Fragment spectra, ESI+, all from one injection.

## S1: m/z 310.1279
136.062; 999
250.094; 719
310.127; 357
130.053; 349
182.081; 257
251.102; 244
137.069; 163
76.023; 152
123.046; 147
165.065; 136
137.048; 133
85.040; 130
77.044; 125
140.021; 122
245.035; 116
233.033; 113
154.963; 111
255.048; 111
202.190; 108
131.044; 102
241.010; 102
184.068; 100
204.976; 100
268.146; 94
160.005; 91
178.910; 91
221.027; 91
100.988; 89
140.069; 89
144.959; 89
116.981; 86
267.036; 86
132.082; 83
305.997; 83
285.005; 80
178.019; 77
Fragments with one fitting formula: 132.082 C9H10N+, 85.040 C3H5N2O+. Formula: undetermined. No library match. Eluted at 2.0 min.

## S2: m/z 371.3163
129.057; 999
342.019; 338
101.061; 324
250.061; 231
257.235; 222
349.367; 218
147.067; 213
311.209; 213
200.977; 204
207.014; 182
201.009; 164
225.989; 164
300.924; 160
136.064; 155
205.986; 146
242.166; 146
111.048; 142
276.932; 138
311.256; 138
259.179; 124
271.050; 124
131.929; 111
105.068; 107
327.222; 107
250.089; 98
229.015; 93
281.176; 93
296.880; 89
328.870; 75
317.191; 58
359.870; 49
Ion formula probably C22H43O4+. Much of the strong signal is not assigned to this ion. Eluted at 2.1 min.

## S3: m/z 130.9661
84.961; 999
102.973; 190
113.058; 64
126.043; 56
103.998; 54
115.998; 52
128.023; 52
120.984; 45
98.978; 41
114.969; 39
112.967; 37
Precursor loses CO to 102.973, CH2O2 to 84.961. Formula: undetermined. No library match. Eluted at 2.3 min.

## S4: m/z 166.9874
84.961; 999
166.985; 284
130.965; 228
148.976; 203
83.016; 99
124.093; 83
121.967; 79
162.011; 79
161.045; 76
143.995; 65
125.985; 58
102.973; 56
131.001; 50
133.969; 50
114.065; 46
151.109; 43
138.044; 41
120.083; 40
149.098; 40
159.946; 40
Reads as inorganic or metal-containing ion. Estimated probability 0.80. Eluted at 2.3 min.

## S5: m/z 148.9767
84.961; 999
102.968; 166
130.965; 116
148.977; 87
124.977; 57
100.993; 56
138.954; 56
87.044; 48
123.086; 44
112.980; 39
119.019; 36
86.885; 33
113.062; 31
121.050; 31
Probably not a sample metabolite as such: iron adduct ion, FeC2H7NO3+. Estimated probability 0.96. Eluted at 2.3 min.

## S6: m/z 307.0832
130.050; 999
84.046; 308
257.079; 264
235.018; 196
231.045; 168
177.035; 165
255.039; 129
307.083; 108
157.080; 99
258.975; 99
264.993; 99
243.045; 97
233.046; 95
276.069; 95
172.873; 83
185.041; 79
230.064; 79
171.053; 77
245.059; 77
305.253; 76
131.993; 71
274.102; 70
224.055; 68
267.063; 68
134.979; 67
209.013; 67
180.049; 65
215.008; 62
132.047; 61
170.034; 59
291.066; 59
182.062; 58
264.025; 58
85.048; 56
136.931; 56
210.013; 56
Fragments with one fitting formula: 84.046 C4H6NO+. Formula: undetermined. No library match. Eluted at 2.3 min.

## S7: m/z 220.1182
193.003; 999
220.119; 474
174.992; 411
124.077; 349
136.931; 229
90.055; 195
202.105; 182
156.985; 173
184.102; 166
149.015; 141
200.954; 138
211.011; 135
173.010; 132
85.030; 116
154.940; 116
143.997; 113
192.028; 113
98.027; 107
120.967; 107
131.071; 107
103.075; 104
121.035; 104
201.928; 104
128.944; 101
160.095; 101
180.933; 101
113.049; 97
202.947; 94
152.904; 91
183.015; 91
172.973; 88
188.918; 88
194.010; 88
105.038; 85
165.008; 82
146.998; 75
Ion formula probably C9H18NO5+. Much of the strong signal is not assigned to this ion. Eluted at 2.4 min.

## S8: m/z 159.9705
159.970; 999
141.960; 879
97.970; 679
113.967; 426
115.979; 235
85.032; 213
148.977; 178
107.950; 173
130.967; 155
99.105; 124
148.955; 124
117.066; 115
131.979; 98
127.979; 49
Reads as inorganic or metal-containing ion. Estimated probability 0.80. Eluted at 2.4 min.

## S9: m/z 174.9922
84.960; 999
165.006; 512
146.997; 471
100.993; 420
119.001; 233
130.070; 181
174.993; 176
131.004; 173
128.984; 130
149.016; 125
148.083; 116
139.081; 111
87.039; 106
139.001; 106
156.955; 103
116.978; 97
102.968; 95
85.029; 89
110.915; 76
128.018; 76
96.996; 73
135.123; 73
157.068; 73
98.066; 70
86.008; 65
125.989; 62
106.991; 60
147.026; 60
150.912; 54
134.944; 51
Probably not a sample metabolite as such: calcium adduct ion, CaC4H7O5+. Estimated probability 0.83. Eluted at 2.5 min.

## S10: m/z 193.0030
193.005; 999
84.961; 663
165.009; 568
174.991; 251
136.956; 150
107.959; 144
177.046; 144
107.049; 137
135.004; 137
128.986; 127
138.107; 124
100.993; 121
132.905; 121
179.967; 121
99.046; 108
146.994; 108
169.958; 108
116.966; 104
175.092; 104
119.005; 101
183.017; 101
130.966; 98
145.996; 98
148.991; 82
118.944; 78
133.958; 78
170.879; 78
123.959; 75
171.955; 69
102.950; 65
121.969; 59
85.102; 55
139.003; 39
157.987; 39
Precursor loses CO to 165.009. Formula: undetermined. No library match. Eluted at 2.7 min.

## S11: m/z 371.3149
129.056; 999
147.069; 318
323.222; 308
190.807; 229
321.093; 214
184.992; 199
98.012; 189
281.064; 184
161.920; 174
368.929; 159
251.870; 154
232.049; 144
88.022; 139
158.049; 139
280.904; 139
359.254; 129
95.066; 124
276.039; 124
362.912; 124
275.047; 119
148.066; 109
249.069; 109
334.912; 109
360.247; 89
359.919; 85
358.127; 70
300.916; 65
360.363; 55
Ion formula probably C22H43O4+. Much of the strong signal is not assigned to this ion. Eluted at 2.7 min.

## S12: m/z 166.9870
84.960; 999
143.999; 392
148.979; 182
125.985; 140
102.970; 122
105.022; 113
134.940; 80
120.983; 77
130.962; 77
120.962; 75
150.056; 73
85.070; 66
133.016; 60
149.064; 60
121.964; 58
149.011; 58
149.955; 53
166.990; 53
Reads as inorganic or metal-containing ion. Estimated probability 0.80. Eluted at 2.7 min.

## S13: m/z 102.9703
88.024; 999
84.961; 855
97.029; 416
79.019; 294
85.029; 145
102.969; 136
Precursor loses H2O to 84.961. Formula: undetermined. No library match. Eluted at 2.7 min.

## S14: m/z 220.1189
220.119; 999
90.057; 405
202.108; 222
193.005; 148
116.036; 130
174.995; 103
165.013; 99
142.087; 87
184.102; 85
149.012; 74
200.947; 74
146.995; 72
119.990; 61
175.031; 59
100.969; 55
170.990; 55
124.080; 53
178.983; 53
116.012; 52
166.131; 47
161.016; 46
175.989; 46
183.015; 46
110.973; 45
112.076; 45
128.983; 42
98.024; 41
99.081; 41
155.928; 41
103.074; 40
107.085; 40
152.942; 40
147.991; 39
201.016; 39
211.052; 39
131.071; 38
Composition C9H18NO5+; not identified further. Eluted at 2.8 min.

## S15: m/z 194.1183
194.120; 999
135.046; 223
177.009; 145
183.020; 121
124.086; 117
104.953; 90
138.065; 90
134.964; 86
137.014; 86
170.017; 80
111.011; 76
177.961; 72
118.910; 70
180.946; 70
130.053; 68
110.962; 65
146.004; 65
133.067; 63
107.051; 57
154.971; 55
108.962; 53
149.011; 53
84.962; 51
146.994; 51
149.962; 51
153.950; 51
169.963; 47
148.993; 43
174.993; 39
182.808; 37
Ion formula probably C11H16NO2+. Eluted at 2.8 min.

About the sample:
Sample origin: Mus musculus
Acquired on: maXis 4G
Preparation in this study: Plasma extracted with 100% methanol, lyophilized, resuspended in 50:50 methanol:water; undiluted and 10x dilution injected; LC-MS/MS on maXis 4G qTOF.
This injection: material: portal vein blood plasma; setting: specific-pathogen-free; dose: undiluted; extract: methanol
Data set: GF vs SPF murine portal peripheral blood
